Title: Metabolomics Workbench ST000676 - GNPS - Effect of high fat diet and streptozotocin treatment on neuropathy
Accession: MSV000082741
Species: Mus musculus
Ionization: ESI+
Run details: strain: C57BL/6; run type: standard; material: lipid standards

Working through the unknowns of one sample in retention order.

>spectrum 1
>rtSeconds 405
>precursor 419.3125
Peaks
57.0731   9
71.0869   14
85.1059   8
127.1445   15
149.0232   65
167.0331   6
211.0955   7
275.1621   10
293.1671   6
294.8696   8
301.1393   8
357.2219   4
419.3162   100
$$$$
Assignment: Best ion formula, uncertain: C26H43O4+. This scan alone may not settle the call.
Structure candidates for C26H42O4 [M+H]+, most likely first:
0.09 Diisononyl phthalate, CC(C)CCCCCCOC(=O)c1ccccc1C(=O)OCCCCCCC(C)C
0.07 bis(3,4,4-trimethylhexyl) benzene-1,2-dicarboxylate, CCC(C)(C)C(C)CCOC(=O)c1ccccc1C(=O)OCCC(C)C(C)(C)CC
0.05 bis(4,5-dimethylheptyl) benzene-1,2-dicarboxylate, CCC(C)C(C)CCCOC(=O)c1ccccc1C(=O)OCCCC(C)C(C)CC
0.04 bis(5-ethylheptyl) benzene-1,2-dicarboxylate, CCC(CC)CCCCOC(=O)c1ccccc1C(=O)OCCCCC(CC)CC
0.04 CCCCC(C)CCCOC(=O)c1ccccc1C(=O)OCCCCCCC(C)C
0.71 not listed
Peak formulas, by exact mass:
149.0232 = C8H5O3+
167.0331 = C8H7O4+
211.0955 = C11H15O4+
275.1621 = C17H23O3+
419.3162 = C26H43O4+ (precursor)

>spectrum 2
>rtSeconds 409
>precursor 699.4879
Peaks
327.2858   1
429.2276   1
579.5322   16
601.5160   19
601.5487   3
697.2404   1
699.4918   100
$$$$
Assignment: C37H73NaO8P+; most likely C37H73O8P as [M+Na]+. No structure assigned. This scan alone may not settle the call.
Peak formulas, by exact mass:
579.5322 = C35H72NaO4+
601.5160 = C37H70NaO4+ loss of H3PO4
699.4918 = C37H73NaO8P+ (precursor)

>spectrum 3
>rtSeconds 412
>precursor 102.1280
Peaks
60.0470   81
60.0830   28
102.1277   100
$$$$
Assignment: Best ion formula, uncertain: C6H16N+.

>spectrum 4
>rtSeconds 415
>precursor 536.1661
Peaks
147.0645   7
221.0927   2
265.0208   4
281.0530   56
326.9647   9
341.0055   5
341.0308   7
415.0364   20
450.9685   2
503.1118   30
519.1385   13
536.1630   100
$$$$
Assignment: Likely siloxane background ion.

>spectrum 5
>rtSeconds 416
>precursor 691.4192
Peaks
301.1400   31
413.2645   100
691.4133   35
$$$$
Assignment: Best ion formula, uncertain: C40H60NaO8+. This scan alone may not settle the call.
Peak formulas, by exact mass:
301.1400 = C16H22NaO4+
413.2645 = C24H38NaO4+
691.4133 = C40H60NaO8+ (precursor)

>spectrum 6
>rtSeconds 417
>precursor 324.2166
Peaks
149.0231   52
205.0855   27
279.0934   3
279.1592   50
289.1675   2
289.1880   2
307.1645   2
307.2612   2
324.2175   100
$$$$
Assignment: Best ion formula, uncertain: C18H30NO4+. This spectrum alone may not be enough to confirm it.
Structure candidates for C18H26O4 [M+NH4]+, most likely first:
0.28 Dipentyl phthalate, CCCCCOC(=O)c1ccccc1C(=O)OCCCCC
0.72 not listed
Peak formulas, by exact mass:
149.0231 = C8H5O3+
279.1592 = C16H23O4+ loss of C2H7N
324.2175 = C18H30NO4+ (precursor)

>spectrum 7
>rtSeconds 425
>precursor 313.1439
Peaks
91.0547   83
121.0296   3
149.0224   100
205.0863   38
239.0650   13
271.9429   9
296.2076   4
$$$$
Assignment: Likely Benzyl butyl phthalate, CCCCOC(=O)c1ccccc1C(=O)OCc1ccccc1 or a close isomer (C19H20O4, [M+H]+).
Structure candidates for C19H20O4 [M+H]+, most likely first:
0.72 Benzyl butyl phthalate, CCCCOC(=O)c1ccccc1C(=O)OCc1ccccc1
0.28 not listed
Peak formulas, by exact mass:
91.0547 = C7H7+
149.0224 = C8H5O3+
205.0863 = C12H13O3+

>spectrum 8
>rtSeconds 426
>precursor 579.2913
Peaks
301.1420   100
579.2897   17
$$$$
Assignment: Best ion formula, uncertain: C32H44NaO8+. This scan alone may not settle the call.

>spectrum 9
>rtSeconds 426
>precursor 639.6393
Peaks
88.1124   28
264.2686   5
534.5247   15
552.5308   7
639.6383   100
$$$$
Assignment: Low-mass fragments fit 88.1124 C5H14N+. Ranked ion formulas (unconfirmed): C40H83N2O3+ 0.43. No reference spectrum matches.

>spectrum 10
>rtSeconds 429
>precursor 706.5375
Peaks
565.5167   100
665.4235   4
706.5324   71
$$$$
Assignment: Best ion formula, uncertain: C38H77NO8P+.
Peak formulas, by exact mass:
565.5167 = C36H69O4+
706.5324 = C38H77NO8P+ (precursor)

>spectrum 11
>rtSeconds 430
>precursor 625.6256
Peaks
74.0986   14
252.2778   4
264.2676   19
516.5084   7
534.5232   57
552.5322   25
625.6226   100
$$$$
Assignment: Ranked ion formulas (unconfirmed): C39H81N2O3+ 0.15. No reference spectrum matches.

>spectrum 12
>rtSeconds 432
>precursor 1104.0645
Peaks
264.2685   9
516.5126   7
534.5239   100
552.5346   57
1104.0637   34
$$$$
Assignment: Best ion formula, uncertain: C70H139N2O6+. Some main peaks are unassigned, so the spectrum may be mixed.

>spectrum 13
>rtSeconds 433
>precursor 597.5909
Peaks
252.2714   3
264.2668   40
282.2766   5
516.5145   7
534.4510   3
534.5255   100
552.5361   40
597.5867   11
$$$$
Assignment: Probably Cer 37:1;O2, C37H73NO3, as [M+NH4]+.
Peak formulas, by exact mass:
264.2668 = C18H34N+
516.5145 = C35H66NO+ loss of C2H11NO2
534.5255 = C35H68NO2+ loss of C2H9NO
552.5361 = C35H70NO3+ loss of C2H7N
597.5867 = C37H77N2O3+ (precursor)

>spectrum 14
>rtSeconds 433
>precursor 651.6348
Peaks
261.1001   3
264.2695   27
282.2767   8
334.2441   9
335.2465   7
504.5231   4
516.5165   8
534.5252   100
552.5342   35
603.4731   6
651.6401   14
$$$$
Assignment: Probably Cer 41:2;O2, C41H79NO3, as [M+NH4]+.
Peak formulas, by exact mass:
264.2695 = C18H34N+
534.5252 = C35H68NO2+
552.5342 = C35H70NO3+ loss of C6H13N
651.6401 = C41H83N2O3+ (precursor)

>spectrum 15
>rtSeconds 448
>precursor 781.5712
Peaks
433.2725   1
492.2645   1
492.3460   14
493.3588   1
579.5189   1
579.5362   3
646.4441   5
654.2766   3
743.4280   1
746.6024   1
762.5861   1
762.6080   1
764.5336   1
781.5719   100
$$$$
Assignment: Best ion formula, uncertain: C43H83NaO8P+. Another ion of the same compound would help confirm this.

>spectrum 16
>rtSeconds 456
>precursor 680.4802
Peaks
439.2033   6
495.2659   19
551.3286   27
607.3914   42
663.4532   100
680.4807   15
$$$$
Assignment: [M+NH4]+ of C42H63O4P; best candidate, uncertain: Tris(2,4-di-tert-butylphenyl)phosphate, CC(C)(C)c1ccc(OP(=O)(Oc2ccc(C(C)(C)C)cc2C(C)(C)C)Oc2ccc(C(C)(C)C)cc2C(C)(C)C)c(C(C)(C)C)c1.
Structure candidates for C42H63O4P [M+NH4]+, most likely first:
0.61 Tris(2,4-di-tert-butylphenyl)phosphate, CC(C)(C)c1ccc(OP(=O)(Oc2ccc(C(C)(C)C)cc2C(C)(C)C)Oc2ccc(C(C)(C)C)cc2C(C)(C)C)c(C(C)(C)C)c1
0.04 tris(3,5-ditert-butylphenyl) phosphate, CC(C)(C)c1cc(OP(=O)(Oc2cc(C(C)(C)C)cc(C(C)(C)C)c2)Oc2cc(C(C)(C)C)cc(C(C)(C)C)c2)cc(C(C)(C)C)c1
0.35 not listed
Peak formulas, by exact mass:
439.2033 = C26H32O4P+
495.2659 = C30H40O4P+
551.3286 = C34H48O4P+
607.3914 = C38H56O4P+ loss of C4H11N
663.4532 = C42H64O4P+ loss of NH3
680.4807 = C42H67NO4P+ (precursor)

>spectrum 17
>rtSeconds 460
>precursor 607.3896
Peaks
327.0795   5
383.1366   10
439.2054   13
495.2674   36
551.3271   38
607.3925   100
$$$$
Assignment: C38H56O4P+; most likely C38H55O4P as [M+H]+. No structure assigned. This scan alone may not settle the call.
Structure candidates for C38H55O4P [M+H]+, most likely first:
0.13 CC(C)(C)c1ccc(OP(=O)(Oc2ccc(C(C)(C)C)cc2C(C)(C)C)Oc2ccc(C(C)(C)C)cc2C(C)(C)C)cc1 (in silico)
0.03 (2-tert-butylphenyl) bis(2,4-ditert-butylphenyl) phosphate, CC(C)(C)c1ccc(OP(=O)(Oc2ccccc2C(C)(C)C)Oc2ccc(C(C)(C)C)cc2C(C)(C)C)c(C(C)(C)C)c1
0.84 not listed
Peak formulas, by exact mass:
439.2054 = C26H32O4P+
495.2674 = C30H40O4P+
551.3271 = C34H48O4P+ loss of C4H8
607.3925 = C38H56O4P+ (precursor)

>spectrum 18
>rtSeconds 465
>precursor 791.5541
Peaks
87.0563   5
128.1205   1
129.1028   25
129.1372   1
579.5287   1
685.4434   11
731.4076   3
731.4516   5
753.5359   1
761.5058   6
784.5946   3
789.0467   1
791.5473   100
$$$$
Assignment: Low-mass fragments fit 129.1028 C6H13N2O+, 87.0563 C3H7N2O+. No confident formula. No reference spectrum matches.

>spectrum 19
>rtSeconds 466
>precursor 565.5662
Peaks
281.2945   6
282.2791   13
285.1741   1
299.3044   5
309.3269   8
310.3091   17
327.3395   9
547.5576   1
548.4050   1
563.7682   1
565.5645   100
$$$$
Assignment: Likely N-[2-(hexadecanoylamino)ethyl]octadecanamide, CCCCCCCCCCCCCCCCCC(=O)NCCNC(=O)CCCCCCCCCCCCCCC or a close isomer (C36H72N2O2, [M+H]+).
Structure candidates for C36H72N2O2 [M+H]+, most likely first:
0.73 N-[2-(hexadecanoylamino)ethyl]octadecanamide, CCCCCCCCCCCCCCCCCC(=O)NCCNC(=O)CCCCCCCCCCCCCCC
0.27 not listed
Peak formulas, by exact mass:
281.2945 = C18H37N2+
282.2791 = C18H36NO+
299.3044 = C18H39N2O+
309.3269 = C20H41N2+
310.3091 = C20H40NO+
547.5576 = C36H71N2O+ loss of H2O
565.5645 = C36H73N2O2+ (precursor)

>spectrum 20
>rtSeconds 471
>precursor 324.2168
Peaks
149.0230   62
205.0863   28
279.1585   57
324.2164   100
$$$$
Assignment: Ion formula C18H30NO4+; adduct and structure open. This scan alone may not settle the call.
Peak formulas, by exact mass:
149.0230 = C8H5O3+
279.1585 = C16H23O4+ loss of C2H7N
324.2164 = C18H30NO4+ (precursor)

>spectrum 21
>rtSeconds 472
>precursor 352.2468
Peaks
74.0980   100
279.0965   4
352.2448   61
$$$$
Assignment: Ion formula C20H34NO4+; adduct and structure open. This scan alone may not settle the call.

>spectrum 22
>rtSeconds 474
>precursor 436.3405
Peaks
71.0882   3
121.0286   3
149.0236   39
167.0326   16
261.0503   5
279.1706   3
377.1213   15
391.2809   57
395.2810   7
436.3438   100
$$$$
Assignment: Ion formula C26H46NO4+; adduct and structure open. This scan alone may not settle the call.
